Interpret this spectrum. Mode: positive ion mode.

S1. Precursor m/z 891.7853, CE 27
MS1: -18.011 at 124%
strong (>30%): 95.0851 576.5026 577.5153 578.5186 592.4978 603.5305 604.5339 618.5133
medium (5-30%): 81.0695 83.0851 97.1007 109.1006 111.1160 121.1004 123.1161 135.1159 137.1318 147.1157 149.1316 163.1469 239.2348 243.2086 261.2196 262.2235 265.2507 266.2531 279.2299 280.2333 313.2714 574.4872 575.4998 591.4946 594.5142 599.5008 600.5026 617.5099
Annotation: Composition C55H104NO7+; not identified further. The selected precursor is its M+1 isotope peak. Eluted at 14.5 min.

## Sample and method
Source: Helicoverpa armigera
Mass spectrometer: Thermo Fusion Tribrid Orbitrap
Study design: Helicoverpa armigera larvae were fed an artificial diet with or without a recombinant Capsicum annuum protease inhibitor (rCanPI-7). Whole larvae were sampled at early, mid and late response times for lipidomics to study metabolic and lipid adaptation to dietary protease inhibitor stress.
Medium: artificial diet
Material: whole larvae
Method: positive mode
Treatment: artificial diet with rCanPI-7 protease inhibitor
Time: early response (0.5-6 h)
Project: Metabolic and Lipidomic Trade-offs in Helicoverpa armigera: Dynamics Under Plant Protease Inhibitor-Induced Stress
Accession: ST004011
